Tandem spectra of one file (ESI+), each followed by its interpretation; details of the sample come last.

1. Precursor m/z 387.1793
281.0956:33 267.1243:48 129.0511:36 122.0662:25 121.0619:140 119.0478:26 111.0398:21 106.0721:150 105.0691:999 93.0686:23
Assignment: Ion C22H27O6+, likely [M+H]+ of C22H26O6; structure open. This scan alone may not settle the call. Estimated probability 0.77. Observed at 290 s.
Candidates for C22H26O6 [M+H]+, with the chance of each: 0.42 Cc1ccc(C2OC3COC(c4ccc(C)cc4)OC3C(C(O)CO)O2)cc1; 0.06 Cc1ccccc1C1OC2COC(c3ccccc3C)OC2C(C(O)CO)O1; 0.03 Cc1ccc(C2OCC(C3OC(c4ccc(C)cc4)OC3C(O)CO)O2)cc1; 0.03 Cc1ccc(C2OCC(C(O)C(O)C3COC(c4ccc(C)cc4)O3)O2)cc1; 0.46 not listed

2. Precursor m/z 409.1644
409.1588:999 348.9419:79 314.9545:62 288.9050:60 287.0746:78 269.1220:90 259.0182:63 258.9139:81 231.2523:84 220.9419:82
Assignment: Tentative composition C22H26NaO6+. This scan alone may not settle the call. Observed at 301 s.

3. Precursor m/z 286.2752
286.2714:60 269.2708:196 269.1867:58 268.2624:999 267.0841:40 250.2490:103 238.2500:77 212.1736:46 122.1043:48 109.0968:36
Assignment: Ion C17H36NO2+, likely [M+H]+ of C17H35NO2; structure open. This scan alone may not settle the call. Estimated probability 0.77. Observed at 313 s.

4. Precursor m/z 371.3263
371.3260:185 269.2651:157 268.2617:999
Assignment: Tentative composition C21H43N2O3+. Estimated probability 0.77. Observed at 316 s.

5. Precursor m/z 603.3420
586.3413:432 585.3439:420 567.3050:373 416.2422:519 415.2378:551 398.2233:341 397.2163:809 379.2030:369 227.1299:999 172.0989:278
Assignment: Tentative composition C30H51O12+. This scan alone may not settle the call. Some main peaks are unassigned, so the spectrum may be mixed. Observed at 318 s.

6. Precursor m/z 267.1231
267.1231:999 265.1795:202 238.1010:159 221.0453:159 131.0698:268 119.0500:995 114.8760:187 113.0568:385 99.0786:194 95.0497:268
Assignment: Composition C14H19O5+; not identified further. This scan alone may not settle the call. Estimated probability 0.97. Observed at 319 s.

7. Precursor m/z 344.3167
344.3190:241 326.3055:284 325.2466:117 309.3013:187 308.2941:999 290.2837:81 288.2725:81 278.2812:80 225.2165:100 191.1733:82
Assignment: Losses from the precursor: H2O to 326.3055, 2 H2O to 308.2941. Fragments: 326.3055 C20H40NO2+, 308.2941 C20H38NO+, 290.2837 C20H36N+. Ion C20H42NO3+, likely [M+H]+ of C20H41NO3; structure open. Estimated probability 0.82. Observed at 325 s.

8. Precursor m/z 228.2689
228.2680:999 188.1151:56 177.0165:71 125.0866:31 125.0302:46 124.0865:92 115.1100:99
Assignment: Tentative composition C15H34N+. Observed at 327 s.

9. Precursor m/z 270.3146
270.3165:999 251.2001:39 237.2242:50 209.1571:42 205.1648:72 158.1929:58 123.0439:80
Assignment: Tentative composition C18H40N+. Observed at 329 s.

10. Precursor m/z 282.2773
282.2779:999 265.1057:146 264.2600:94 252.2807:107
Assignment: Tentative composition C18H36NO+. Observed at 329 s.

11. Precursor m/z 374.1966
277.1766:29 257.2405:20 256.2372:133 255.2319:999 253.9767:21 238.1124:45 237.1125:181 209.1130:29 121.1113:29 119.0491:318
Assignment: Tentative composition C21H28NO5+. This scan alone may not settle the call. Some main peaks are unassigned, so the spectrum may be mixed. Observed at 330 s.

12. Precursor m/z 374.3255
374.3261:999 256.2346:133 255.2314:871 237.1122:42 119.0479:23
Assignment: Tentatively bis(2-hydroxyethyl)-methyl-(2-tetradecanoyloxyethyl)azanium, CCCCCCCCCCCCCC(=O)OCC[N+](C)(CCO)CCO or a related isomer (C21H44NO4, [M]+). Estimated probability 0.57. Observed at 331 s.
Candidates for C21H44NO4 [M]+, with the chance of each: 0.57 bis(2-hydroxyethyl)-methyl-(2-tetradecanoyloxyethyl)azanium, CCCCCCCCCCCCCC(=O)OCC[N+](C)(CCO)CCO; 0.43 not listed

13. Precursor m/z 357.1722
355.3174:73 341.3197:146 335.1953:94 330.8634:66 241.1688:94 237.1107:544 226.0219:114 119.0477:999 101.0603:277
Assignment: Tentative composition C21H25O5+. This scan alone may not settle the call. Observed at 331 s.

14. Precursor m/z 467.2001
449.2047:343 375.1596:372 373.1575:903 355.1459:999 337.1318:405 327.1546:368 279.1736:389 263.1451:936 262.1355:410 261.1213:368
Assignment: Fragment formulas: 375.1596 C21H24FO5+, 263.1451 C16H20FO2+. Tentatively Clobetasol propionate, CCC(=O)OC1(C(=O)CCl)C(C)CC2C3CCC4=CC(=O)C=CC4(C)C3(F)C(O)CC21C (C25H32ClFO5, [M+H]+). Observed at 335 s.

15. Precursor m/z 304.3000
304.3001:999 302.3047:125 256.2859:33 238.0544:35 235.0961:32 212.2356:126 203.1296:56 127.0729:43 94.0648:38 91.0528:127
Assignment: Peaks explained: 212.2356 C14H30N+, 94.0648 C6H8N+. Composition C21H38N+; not identified further. Observed at 339 s.

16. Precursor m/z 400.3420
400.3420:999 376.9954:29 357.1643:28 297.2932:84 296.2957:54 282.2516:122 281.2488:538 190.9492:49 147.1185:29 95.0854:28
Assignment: Tentative composition C23H46NO4+. This scan alone may not settle the call. Estimated probability 0.88. Observed at 345 s.

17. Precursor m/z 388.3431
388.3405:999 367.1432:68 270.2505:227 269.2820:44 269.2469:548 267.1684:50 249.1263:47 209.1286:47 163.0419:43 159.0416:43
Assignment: Composition C22H46NO4+; not identified further. This scan alone may not settle the call. Estimated probability 0.97. Observed at 346 s.

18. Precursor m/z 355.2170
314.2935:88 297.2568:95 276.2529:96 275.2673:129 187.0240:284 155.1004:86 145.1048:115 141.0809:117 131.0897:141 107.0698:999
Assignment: Tentatively 2-(2-dodecoxyethoxy)ethyl hydrogen sulfate, CCCCCCCCCCCCOCCOCCOS(=O)(=O)O or a related isomer (C16H34O6S, [M+H]+). This scan alone may not settle the call. Estimated probability 0.58. Observed at 354 s.
Candidates for C16H34O6S [M+H]+, with the chance of each: 0.58 2-(2-dodecoxyethoxy)ethyl hydrogen sulfate, CCCCCCCCCCCCOCCOCCOS(=O)(=O)O; 0.42 not listed

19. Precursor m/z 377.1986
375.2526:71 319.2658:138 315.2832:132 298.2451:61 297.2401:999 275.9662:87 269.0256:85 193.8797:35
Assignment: Losses from the precursor: SO3 to 297.2401. Ion C16H34NaO6S+, likely [M+Na]+ of C16H34O6S; structure open. This scan alone may not settle the call. Estimated probability 0.85. Observed at 354 s.
Candidates for C16H34O6S [M+Na]+, with the chance of each: 0.38 2-(2-dodecoxyethoxy)ethyl hydrogen sulfate, CCCCCCCCCCCCOCCOCCOS(=O)(=O)O; 0.62 not listed

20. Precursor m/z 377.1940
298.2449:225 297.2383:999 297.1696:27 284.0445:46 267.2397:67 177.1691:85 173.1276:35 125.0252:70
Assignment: Losses from the precursor: SO3 to 297.2383. Ion C16H34NaO6S+, likely [M+Na]+ of C16H34O6S; structure open. This scan alone may not settle the call. Estimated probability 0.80. Observed at 354 s.
Candidates for C16H34O6S [M+Na]+, with the chance of each: 0.33 2-(2-dodecoxyethoxy)ethyl hydrogen sulfate, CCCCCCCCCCCCOCCOCCOS(=O)(=O)O; 0.67 not listed

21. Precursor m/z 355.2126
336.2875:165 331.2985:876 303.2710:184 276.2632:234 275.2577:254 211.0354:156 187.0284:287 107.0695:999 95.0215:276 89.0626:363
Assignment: Losses from the precursor: SO3 to 275.2577. Tentative composition C16H35O6S+. This scan alone may not settle the call. Some main peaks are unassigned, so the spectrum may be mixed. Observed at 355 s.

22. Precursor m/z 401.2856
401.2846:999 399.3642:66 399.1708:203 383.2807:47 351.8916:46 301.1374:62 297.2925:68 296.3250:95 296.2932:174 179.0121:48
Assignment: Tentative composition C20H42NaO6+. This ion alone may not settle the call. Observed at 356 s.

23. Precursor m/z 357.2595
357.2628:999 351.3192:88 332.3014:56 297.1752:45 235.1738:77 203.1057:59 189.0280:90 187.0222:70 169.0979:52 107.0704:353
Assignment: Composition C18H38NaO5+; not identified further. This ion alone may not settle the call. Observed at 356 s.

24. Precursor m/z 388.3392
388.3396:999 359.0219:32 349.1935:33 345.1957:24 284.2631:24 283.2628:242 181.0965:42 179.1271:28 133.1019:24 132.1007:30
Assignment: Tentative composition C22H46NO4+. This scan alone may not settle the call. Estimated probability 0.76. Observed at 358 s.

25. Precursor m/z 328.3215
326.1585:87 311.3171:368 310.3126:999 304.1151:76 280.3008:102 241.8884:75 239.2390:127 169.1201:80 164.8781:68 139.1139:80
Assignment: Losses from the precursor: H2O to 310.3126. Composition C20H42NO2+; not identified further. Observed at 358 s.

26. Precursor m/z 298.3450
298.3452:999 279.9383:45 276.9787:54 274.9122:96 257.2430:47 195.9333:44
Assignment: Tentative composition C20H44N+. This scan alone may not settle the call. Observed at 358 s.

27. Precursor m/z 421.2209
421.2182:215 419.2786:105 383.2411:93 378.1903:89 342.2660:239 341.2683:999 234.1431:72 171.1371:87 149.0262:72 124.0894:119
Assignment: Ion C18H38NaO7S+, likely [M+Na]+ of C18H38O7S; structure open. Class: Organic sulfuric acids and derivatives. This scan alone may not settle the call. Estimated probability 0.86. Observed at 359 s.
Candidates for C18H38O7S [M+Na]+, with the chance of each: 0.37 2-[2-(2-dodecoxyethoxy)ethoxy]ethyl hydrogen sulfate, CCCCCCCCCCCCOCCOCCOCCOS(=O)(=O)O; 0.63 not listed

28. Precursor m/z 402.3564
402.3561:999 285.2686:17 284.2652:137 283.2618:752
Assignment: Likely 2-hexadecanoyloxyethyl-bis(2-hydroxyethyl)-methylazanium, CCCCCCCCCCCCCCCC(=O)OCC[N+](C)(CCO)CCO or a close isomer (C23H48NO4, [M]+). Estimated probability 0.70. Observed at 361 s.
Candidates, with the chance of each: 0.70 2-hexadecanoyloxyethyl-bis(2-hydroxyethyl)-methylazanium, CCCCCCCCCCCCCCCC(=O)OCC[N+](C)(CCO)CCO as [M]+; 0.03 2-[2-[2-(methylamino)ethoxy]ethoxy]ethyl hexadecanoate, CCCCCCCCCCCCCCCC(=O)OCCOCCOCCNC as [M+H]+; 0.27 not listed

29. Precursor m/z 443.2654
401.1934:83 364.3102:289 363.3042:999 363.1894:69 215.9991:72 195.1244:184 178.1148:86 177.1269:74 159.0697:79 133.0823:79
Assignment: Composition C20H43O8S+; not identified further. This scan alone may not settle the call. Some main peaks are unassigned, so the spectrum may be mixed. Observed at 363 s.

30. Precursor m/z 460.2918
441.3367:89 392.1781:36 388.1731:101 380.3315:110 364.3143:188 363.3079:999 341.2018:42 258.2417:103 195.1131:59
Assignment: Tentatively CCCCCCCCCCCCOCCOCCOCCOCCOS(=O)(=O)O or a related isomer (C20H42O8S, [M+NH4]+). This scan alone may not settle the call. Estimated probability 0.57. Observed at 364 s.
Candidates for C20H42O8S [M+NH4]+, with the chance of each: 0.57 CCCCCCCCCCCCOCCOCCOCCOCCOS(=O)(=O)O; 0.43 not listed

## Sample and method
Sample origin: Homo sapiens
MS platform: maXis
Preparation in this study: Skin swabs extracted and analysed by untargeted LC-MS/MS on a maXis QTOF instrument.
Clinical group: healthy
Material: skin swab
Title: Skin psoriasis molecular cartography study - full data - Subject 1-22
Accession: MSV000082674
